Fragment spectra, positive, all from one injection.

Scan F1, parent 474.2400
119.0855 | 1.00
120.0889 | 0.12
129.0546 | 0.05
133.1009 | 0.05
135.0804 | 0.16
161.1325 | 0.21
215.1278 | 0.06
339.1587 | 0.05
Low-mass fragments fit 161.1325 C12H17+, 133.1009 C10H13+, 119.0855 C9H11+. Formula: undetermined. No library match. Elutes at 5.8 min.

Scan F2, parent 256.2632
81.0701 | 0.02 [C6H9+]
83.0857 | 0.02 [C6H11+]
85.1013 | 0.02 [C6H13+]
88.0758 | 0.11 [C4H10NO+]
89.0800 | 0.01
93.0698 | 0.01 [C7H9+]
95.0857 | 0.02 [C7H11+]
97.0647 | 0.01 [C6H9O+]
97.1012 | 0.02 [C7H13+]
102.0914 | 0.06 [C5H12NO+]
103.0957 | 0.01
107.0854 | 0.01 [C8H11+]
109.1011 | 0.01 [C8H13+]
111.0816 | 0.01
111.1181 | 0.01
116.1071 | 0.02 [C6H14NO+]
121.1012 | 0.01
123.1181 | 0.01
130.1244 | 0.01
135.1166 | 0.01
139.1137 | 0.01
144.1401 | 0.01
149.1345 | 0.01
163.1503 | 0.01
219.2144 | 0.01
256.2634 | 1.00 [C16H34NO+ precursor]
[M+H]+ of C16H33NO; probably Palmitamide, CCCCCCCCCCCCCCCC(N)=O or a near isomer. Class: Fatty Acyls. Elutes at 7.1 min.
Ranked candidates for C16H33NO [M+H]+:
Palmitamide, CCCCCCCCCCCCCCCC(N)=O, p=74%
something else, p=26%

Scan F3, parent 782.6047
79.0544 | 0.07 [C6H7+]
81.0700 | 0.35 [C6H9+]
83.0857 | 0.24 [C6H11+]
85.1013 | 0.43 [C6H13+]
86.0965 | 0.52 [C5H12N+]
91.0542 | 0.07 [C7H7+]
93.0699 | 0.14 [C7H9+]
95.0856 | 0.41 [C7H11+]
97.1012 | 0.19 [C7H13+]
107.0866 | 0.10
109.1013 | 0.17 [C8H13+]
111.1168 | 0.07 [C8H15+]
121.1011 | 0.14
123.1169 | 0.10
133.1013 | 0.07 [C10H13+]
135.1169 | 0.09
146.9818 | 1.00
184.0734 | 0.32 [C5H15NO4P+]
337.2735 | 0.94 [C21H37O3+]
338.2771 | 0.25
339.2895 | 0.32 [C21H39O3+]
340.2934 | 0.08
348.3630 | 0.10 [C24H46N+]
444.3251 | 0.08 [C24H47NO4P+]
446.3389 | 0.26 [C24H49NO4P+]
447.3450 | 0.18 [C28H47O4+]
577.5548 | 0.10 [C38H73O3+]
579.5351 | 0.10 [C37H71O4+]
601.5167 | 0.20 [C39H69O4+]
641.5883 | 0.39 [C43H77O3+]
642.5905 | 0.22
643.6023 | 0.09 [C43H79O3+]
723.5303 | 0.38 [C42H76O7P+ (C3H9N lost)]
724.5333 | 0.21
725.5103 | 0.24
782.6003 | 0.24 [C45H85NO7P+ precursor]
Tentative composition C45H85NO7P+. Class: Glycerophospholipids. Elutes at 7.3 min.

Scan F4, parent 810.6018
81.0700 | 0.07 [C6H9+]
83.0856 | 0.05 [C6H11+]
85.1012 | 0.04 [C6H13+]
86.0965 | 0.45 [C5H12N+]
95.0855 | 0.08 [C7H11+]
97.1011 | 0.05 [C7H13+]
109.1012 | 0.05 [C8H13+]
120.9662 | 0.05
124.9999 | 0.04 [C2H6O4P+]
146.9818 | 0.85
184.0733 | 1.00 [C5H15NO4P+]
207.9983 | 0.18
605.5488 | 0.10 [C39H73O4+]
626.5859 | 0.10 [C42H76NO2+]
627.5198 | 0.21
628.5276 | 0.10
750.5754 | 0.09 [C44H81NO6P+ (C2H4O2 lost)]
751.5270 | 0.17 [C43H76O8P+ (C3H9N lost)]
752.5202 | 0.10 [C42H75NO8P+ (C4H10 lost)]
810.5958 | 0.21 [C46H85NO8P+ precursor]
Tentatively the lipid PC 38:4 (C46H84NO8P, [M+H]+). The call may need more than this one scan. Elutes at 7.3 min.

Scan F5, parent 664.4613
87.0448 | 0.25 [C4H7O2+]
89.0598 | 0.97 [C4H9O2+]
90.0637 | 0.06
121.0662 | 0.16
133.0770 | 0.08
133.0859 | 0.60 [C6H13O3+]
138.0549 | 0.38
147.0811 | 0.08 [C10H11O+]
165.0927 | 0.16
168.0680 | 0.17
177.1135 | 0.08
184.0747 | 0.08 [C12H10NO+]
233.1905 | 0.26 [C16H25O+]
264.2729 | 0.23
277.2157 | 0.27 [C18H29O2+]
284.2962 | 0.12 [C18H38NO+]
321.2466 | 0.06
327.0776 | 0.29
328.0860 | 0.07 [C10H18NO11+]
332.3151 | 0.51 [C19H42NO3+]
333.3240 | 0.16
383.1406 | 0.56
384.1498 | 0.15 [C14H26NO11+]
439.2028 | 0.77
440.2080 | 0.38
441.2149 | 0.07
495.2661 | 1.00
496.2700 | 0.70
497.2840 | 0.17
551.3289 | 0.59
552.3307 | 0.50
607.3877 | 0.29
608.3928 | 0.37
609.4089 | 0.08
647.4510 | 0.07
664.4706 | 0.16 [C34H66NO11+ precursor]
Tentative composition C34H66NO11+. Elutes at 6.0 min.

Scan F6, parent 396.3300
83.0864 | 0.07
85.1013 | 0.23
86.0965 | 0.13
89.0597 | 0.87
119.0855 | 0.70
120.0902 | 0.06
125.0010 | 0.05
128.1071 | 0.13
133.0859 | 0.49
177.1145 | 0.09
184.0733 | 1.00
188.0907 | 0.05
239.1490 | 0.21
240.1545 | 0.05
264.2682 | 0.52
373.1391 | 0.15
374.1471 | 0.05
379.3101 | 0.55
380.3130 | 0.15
Low-mass fragments fit 119.0855 C9H11+, 89.0597 C4H9O2+, 86.0965 C5H12N+, 85.1013 C6H13+, 83.0864 C6H11+. Commonly read as 89.0597 (polyethylene glycol unit), though other structures fit. Formula: undetermined. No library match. Elutes at 5.9 min.

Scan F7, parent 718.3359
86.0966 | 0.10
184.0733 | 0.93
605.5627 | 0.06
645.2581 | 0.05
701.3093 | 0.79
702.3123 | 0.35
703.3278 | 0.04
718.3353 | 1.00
Losses from the precursor: NH3 to 701.3093. Formula candidates: C40H52N3O5S2+ 0.75. Assuming C40H52N3O5S2+: fragment formulas: 701.3093 C40H49N2O5S2+, 86.0966 C5H12N+. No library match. Elutes at 6.8 min.

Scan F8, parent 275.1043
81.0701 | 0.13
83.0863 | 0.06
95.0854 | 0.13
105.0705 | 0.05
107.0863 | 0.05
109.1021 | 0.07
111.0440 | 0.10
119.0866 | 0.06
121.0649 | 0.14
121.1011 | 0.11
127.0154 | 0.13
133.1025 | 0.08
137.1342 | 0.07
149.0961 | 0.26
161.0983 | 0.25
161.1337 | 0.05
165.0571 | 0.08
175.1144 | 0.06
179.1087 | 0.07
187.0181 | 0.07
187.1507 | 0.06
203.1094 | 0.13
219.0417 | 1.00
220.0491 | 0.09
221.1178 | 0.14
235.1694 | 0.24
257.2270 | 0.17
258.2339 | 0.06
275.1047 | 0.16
Losses from the precursor: C4H8 to 219.0417. Low-mass fragments fit 109.1021 C8H13+, 105.0705 C8H9+, 95.0854 C7H11+, 83.0863 C6H11+, 81.0701 C6H9+. Formula: undetermined. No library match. Elutes at 6.0 min.

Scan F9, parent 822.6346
83.0856 | 0.08 [C6H11+]
85.1013 | 0.05 [C6H13+]
86.0965 | 0.32 [C5H12N+]
97.1012 | 0.08 [C7H13+]
124.9998 | 0.05 [C2H6O4P+]
146.9817 | 0.31
184.0733 | 1.00 [C5H15NO4P+]
617.5861 | 0.06 [C41H77O3+]
639.5691 | 0.05 [C43H75O3+]
763.5616 | 0.24 [C45H80O7P+ (C3H9N lost)]
764.5648 | 0.14
822.6350 | 0.17 [C48H89NO7P+ precursor]
Likely the lipid PC O-40:5 (C48H88NO7P, [M+H]+). This ion alone may not settle the call. Elutes at 7.4 min.

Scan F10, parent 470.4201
97.1013 | 0.04 [C7H13+]
125.0961 | 0.05 [C8H13O+]
215.1280 | 0.25 [C11H19O4+]
226.2531 | 1.00 [C15H32N+]
227.2565 | 0.20
244.2634 | 0.15 [C15H34NO+]
271.1901 | 0.22 [C15H27O4+]
470.4205 | 0.83 [C28H56NO4+ precursor]
Likely formula C28H55NO4 ([M+H]+, ion C28H56NO4+). Class: Fatty Acyls. Elutes at 7.4 min.

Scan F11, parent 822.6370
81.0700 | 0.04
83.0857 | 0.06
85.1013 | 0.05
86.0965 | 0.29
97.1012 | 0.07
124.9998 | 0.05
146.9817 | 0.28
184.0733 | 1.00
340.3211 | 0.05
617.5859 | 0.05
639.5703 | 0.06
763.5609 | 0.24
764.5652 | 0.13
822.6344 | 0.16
Losses from the precursor: C3H9N to 763.5609. Low-mass fragments fit 97.1012 C7H13+, 86.0965 C5H12N+, 85.1013 C6H13+, 83.0857 C6H11+. Formula: undetermined. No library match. Elutes at 6.6 min.

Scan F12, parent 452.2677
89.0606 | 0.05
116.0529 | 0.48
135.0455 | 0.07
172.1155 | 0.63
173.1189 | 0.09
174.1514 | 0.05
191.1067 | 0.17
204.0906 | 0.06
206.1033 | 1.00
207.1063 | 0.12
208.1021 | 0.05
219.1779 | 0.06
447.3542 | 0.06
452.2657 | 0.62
Low-mass fragments fit 89.0606 C4H9O2+. Formula candidates: C21H42NO7S+ 0.24. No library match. Elutes at 7.2 min.

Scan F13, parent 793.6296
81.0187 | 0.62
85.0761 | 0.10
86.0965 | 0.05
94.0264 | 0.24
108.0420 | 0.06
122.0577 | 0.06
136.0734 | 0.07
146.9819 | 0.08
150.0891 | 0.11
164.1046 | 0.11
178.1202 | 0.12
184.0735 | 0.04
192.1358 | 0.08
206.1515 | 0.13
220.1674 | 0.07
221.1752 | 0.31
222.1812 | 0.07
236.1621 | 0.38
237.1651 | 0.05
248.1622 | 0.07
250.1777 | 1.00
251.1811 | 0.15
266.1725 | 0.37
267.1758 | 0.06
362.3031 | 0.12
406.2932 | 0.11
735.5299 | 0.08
Low-mass fragments fit 86.0965 C5H12N+, 85.0761 C4H9N2+. Formula: undetermined. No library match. Elutes at 7.7 min.

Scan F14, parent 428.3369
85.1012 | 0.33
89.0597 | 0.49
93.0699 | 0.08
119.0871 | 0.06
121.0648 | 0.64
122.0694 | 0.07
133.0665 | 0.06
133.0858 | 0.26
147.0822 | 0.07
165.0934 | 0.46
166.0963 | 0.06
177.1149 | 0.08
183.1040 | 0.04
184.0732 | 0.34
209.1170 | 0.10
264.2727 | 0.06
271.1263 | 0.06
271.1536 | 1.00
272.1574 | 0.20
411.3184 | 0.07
Low-mass fragments fit 93.0699 C7H9+, 89.0597 C4H9O2+, 85.1012 C6H13+. Commonly read as 89.0597 (polyethylene glycol unit), though other structures fit. Formula candidates: C24H46NO5+ 0.40. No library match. Elutes at 6.7 min.

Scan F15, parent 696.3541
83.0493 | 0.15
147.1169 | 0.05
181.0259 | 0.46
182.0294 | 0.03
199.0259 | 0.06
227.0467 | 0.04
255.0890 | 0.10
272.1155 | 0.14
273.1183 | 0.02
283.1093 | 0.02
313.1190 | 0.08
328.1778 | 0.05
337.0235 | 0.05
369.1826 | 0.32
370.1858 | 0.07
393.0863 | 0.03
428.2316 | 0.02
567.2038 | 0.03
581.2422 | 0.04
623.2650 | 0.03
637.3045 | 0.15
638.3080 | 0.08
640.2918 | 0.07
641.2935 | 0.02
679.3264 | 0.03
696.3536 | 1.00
Losses from the precursor: C4H8 to 640.2918. Low-mass fragments fit 147.1169 C11H15+. Formula: undetermined. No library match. Elutes at 6.8 min.

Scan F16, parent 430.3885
119.0855 | 0.12 [C9H11+]
135.0804 | 0.05 [C9H11O+]
143.1067 | 0.08 [C8H15O2+]
311.2937 | 1.00 [C20H39O2+]
312.2970 | 0.25
430.3888 | 0.29 [C25H52NO4+ precursor]
Tentatively bis(2-hydroxyethyl)-methyl-(2-octadecanoyloxyethyl)azanium, CCCCCCCCCCCCCCCCCC(=O)OCC[N+](C)(CCO)CCO or a related isomer (C25H52NO4, [M]+). Elutes at 7.5 min.
Ranked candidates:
bis(2-hydroxyethyl)-methyl-(2-octadecanoyloxyethyl)azanium, CCCCCCCCCCCCCCCCCC(=O)OCC[N+](C)(CCO)CCO as [M]+, p=61%
2-(2-prop-2-enoxyethoxy)ethyl octadecanoate, C=CCOCCOCCOC(=O)CCCCCCCCCCCCCCCCC as [M+NH4]+, p=4%
2-[2-[2-(methylamino)ethoxy]ethoxy]ethyl octadecanoate, CCCCCCCCCCCCCCCCCC(=O)OCCOCCOCCNC as [M+H]+, p=3%
something else, p=32%

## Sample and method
The study covers: Homo sapiens, Propionibacterium acnes
Acquired on: Q Exactive
Preparation in this study: Hair follicle extracts analysed by LC-MS/MS on a Q Exactive (untargeted); targeted detection on a triple quadrupole.
Data set: hair follicles propimycin detection
Tags: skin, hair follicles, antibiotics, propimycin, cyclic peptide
